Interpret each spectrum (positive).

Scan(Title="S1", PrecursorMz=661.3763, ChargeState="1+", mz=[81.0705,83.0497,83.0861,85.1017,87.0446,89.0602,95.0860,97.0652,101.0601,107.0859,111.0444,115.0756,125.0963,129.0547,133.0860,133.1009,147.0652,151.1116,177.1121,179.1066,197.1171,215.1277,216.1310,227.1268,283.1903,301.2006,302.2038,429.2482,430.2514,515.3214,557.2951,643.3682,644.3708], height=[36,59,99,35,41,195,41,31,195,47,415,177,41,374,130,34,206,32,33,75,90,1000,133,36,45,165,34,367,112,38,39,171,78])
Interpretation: Losses from the precursor: H2O to 643.3682. By mass alone: 129.0547 C6H9O3+, 115.0756 C6H11O2+, 111.0444 C6H7O2+, 101.0601 C5H9O2+, 89.0602 C4H9O2+. It comes off at 5.2 min.

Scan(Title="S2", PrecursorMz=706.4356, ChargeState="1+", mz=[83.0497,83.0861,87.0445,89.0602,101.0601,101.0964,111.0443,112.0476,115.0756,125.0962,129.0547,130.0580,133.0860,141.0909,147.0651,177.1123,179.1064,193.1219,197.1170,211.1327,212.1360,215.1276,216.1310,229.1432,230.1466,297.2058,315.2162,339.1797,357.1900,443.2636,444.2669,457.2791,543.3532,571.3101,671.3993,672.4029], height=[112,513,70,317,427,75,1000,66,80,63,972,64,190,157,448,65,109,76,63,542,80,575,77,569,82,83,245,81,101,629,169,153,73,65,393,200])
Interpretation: Ion formula probably C35H64NO13+. Another ion of the same compound would help confirm this. It comes off at 5.2 min.

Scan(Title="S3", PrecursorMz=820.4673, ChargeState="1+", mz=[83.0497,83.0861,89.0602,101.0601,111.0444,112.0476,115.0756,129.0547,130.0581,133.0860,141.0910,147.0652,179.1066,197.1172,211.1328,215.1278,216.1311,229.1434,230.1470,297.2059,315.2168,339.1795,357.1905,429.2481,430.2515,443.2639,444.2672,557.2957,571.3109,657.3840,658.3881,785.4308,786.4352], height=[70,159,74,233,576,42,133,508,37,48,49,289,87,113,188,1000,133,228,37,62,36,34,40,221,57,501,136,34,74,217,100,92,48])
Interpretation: Fragment formulas: 443.2639 C23H39O8+, 215.1278 C11H19O4+, 147.0652 C6H11O4+, 129.0547 C6H9O3+, 111.0444 C6H7O2+, 101.0601 C5H9O2+. Ion formula probably C40H70NO16+. It comes off at 5.3 min.

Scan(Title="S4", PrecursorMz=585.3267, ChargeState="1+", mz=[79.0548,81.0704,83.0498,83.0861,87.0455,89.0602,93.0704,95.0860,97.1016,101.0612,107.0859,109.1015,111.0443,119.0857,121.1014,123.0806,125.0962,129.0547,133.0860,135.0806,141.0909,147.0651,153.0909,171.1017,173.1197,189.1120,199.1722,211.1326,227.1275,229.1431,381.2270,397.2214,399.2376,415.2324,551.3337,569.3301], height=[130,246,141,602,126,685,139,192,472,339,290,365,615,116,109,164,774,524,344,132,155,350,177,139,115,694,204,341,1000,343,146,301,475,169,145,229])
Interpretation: Formula candidates: C30H49O11+ (score 0.86, explains 84%). By mass alone: 129.0547 C6H9O3+, 111.0443 C6H7O2+, 97.1016 C7H13+, 89.0602 C4H9O2+, 83.0861 C6H11+. It comes off at 5.0 min.

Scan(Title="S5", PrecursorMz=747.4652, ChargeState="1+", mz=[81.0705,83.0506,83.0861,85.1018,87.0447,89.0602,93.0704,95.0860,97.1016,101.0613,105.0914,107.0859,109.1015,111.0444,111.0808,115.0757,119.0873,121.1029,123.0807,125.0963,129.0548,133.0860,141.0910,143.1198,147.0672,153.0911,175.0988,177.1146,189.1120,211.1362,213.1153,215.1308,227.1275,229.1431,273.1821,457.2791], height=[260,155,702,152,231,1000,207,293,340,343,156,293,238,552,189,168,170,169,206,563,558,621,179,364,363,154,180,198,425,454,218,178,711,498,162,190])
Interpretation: By mass alone: 147.0672 C7H7N4+, 129.0548 C6H9O3+, 111.0444 C6H7O2+, 89.0602 C4H9O2+, 83.0861 C6H11+. It comes off at 5.1 min.

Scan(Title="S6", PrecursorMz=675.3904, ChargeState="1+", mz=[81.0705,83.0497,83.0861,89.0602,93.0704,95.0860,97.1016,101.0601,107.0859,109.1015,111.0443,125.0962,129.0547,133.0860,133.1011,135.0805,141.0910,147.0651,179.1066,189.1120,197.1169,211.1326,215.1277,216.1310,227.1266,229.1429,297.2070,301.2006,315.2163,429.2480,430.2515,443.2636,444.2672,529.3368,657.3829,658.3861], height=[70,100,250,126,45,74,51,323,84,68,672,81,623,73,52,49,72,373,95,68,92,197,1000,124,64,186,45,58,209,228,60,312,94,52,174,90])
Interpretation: Losses from the precursor: H2O to 657.3829. By mass alone: 129.0547 C6H9O3+, 111.0443 C6H7O2+, 101.0601 C5H9O2+, 89.0602 C4H9O2+, 83.0861 C6H11+. It comes off at 5.1 min.

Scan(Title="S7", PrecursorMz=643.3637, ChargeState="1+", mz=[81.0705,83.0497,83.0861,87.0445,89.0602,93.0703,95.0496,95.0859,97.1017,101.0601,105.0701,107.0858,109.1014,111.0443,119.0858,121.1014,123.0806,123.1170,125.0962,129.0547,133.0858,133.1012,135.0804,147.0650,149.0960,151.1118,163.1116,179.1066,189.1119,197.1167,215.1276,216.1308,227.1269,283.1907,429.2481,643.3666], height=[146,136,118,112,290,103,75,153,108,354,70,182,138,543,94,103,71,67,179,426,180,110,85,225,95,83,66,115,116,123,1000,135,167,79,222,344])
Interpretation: By mass alone: 129.0547 C6H9O3+, 111.0443 C6H7O2+, 107.0858 C8H11+, 101.0601 C5H9O2+, 89.0602 C4H9O2+. It comes off at 5.1 min.

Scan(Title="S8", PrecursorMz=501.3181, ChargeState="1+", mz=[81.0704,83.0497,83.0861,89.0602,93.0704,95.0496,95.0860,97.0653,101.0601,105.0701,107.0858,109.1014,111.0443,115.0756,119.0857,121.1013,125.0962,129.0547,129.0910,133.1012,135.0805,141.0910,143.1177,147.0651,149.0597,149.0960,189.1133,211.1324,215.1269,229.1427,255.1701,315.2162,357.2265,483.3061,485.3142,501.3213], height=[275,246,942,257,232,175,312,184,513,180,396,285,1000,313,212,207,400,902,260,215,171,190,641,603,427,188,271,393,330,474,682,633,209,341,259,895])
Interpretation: By mass alone: 143.1177 C7H15N2O+, 129.0547 C6H9O3+, 111.0443 C6H7O2+, 101.0601 C5H9O2+, 83.0861 C6H11+. It comes off at 5.1 min.

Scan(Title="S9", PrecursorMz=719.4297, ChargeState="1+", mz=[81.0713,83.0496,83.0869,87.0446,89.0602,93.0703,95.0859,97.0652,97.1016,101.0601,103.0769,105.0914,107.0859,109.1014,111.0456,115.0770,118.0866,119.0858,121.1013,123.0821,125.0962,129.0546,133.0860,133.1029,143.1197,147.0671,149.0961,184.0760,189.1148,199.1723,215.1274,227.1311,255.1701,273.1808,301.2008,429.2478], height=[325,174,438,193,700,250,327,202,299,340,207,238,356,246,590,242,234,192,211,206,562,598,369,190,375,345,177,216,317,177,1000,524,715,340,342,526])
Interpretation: By mass alone: 147.0671 C7H7N4+, 129.0546 C6H9O3+, 107.0859 C8H11+, 101.0601 C5H9O2+, 89.0602 C4H9O2+. It comes off at 5.0 min.

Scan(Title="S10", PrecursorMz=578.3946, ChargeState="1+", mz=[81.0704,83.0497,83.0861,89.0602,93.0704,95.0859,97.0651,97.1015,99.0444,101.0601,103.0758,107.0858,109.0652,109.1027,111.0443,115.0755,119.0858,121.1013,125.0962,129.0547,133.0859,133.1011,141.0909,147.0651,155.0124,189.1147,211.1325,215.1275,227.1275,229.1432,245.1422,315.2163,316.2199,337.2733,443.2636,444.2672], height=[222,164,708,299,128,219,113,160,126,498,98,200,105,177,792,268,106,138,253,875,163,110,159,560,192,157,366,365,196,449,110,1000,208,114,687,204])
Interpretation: By mass alone: 129.0547 C6H9O3+, 111.0443 C6H7O2+, 101.0601 C5H9O2+, 89.0602 C4H9O2+, 83.0861 C6H11+. It comes off at 5.0 min.

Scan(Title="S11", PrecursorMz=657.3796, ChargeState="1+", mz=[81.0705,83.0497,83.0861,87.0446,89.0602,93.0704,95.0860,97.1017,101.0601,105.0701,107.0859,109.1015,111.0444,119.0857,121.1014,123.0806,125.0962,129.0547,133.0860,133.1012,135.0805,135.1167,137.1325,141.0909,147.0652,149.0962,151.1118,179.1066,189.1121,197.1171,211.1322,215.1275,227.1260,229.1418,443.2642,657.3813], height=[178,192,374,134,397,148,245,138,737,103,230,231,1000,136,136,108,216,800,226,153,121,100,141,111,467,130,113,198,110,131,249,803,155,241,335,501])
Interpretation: By mass alone: 129.0547 C6H9O3+, 111.0444 C6H7O2+, 101.0601 C5H9O2+, 89.0602 C4H9O2+, 83.0861 C6H11+. It comes off at 5.2 min.

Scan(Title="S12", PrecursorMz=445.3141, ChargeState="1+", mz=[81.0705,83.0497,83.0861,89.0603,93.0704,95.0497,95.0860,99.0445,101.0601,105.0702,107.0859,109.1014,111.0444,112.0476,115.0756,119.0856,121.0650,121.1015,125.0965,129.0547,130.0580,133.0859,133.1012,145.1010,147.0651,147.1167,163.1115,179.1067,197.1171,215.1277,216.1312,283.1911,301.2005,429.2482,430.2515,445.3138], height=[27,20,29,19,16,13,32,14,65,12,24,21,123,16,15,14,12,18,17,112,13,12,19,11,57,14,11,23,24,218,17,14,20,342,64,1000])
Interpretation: C22H46NaO7+; most likely C22H46O7 as [M+Na]+. No structure assigned. Class: Organooxygen compounds. Another ion of the same compound would help confirm this. It comes off at 5.3 min.

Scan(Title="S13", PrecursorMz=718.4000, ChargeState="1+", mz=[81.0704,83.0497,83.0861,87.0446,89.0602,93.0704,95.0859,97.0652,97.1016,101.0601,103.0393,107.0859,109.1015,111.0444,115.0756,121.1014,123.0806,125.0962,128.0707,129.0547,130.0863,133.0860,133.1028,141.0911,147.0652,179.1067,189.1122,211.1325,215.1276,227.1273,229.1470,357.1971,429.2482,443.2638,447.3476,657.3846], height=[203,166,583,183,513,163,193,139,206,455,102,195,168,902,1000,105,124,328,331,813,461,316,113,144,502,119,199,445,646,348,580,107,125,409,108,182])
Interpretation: Formula candidates: C35H60NO14+ (score 0.64, explains 96%). By mass alone: 129.0547 C6H9O3+, 115.0756 C6H11O2+, 111.0444 C6H7O2+, 89.0602 C4H9O2+, 83.0861 C6H11+. It comes off at 5.2 min.

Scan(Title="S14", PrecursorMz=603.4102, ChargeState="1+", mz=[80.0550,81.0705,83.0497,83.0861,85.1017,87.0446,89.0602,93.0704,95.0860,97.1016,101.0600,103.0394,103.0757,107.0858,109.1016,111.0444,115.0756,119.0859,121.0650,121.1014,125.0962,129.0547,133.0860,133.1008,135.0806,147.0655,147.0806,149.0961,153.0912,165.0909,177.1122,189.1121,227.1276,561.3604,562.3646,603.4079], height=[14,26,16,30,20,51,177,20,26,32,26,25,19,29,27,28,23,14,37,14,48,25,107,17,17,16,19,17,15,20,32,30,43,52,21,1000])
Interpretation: Ion formula probably C30H60NaO10+. Another ion of the same compound would help confirm this. It comes off at 5.2 min.

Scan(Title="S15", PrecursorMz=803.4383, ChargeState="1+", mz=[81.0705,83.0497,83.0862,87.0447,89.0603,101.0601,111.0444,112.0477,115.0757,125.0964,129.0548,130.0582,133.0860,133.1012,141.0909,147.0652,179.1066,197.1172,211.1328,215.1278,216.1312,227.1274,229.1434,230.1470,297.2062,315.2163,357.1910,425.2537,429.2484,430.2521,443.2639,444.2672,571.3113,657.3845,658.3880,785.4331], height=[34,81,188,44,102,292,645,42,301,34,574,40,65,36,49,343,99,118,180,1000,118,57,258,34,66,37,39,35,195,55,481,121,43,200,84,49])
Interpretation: By mass alone: 147.0652 C6H11O4+, 129.0548 C6H9O3+, 115.0757 C6H11O2+, 111.0444 C6H7O2+, 101.0601 C5H9O2+. It comes off at 5.3 min.

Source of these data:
Source given for the study: environmental samples
MS platform: Q Exactive
Study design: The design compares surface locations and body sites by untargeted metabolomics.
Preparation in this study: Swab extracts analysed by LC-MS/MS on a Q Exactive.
Material: car surface swab
Project: MS Human habitat Group 3
Keywords: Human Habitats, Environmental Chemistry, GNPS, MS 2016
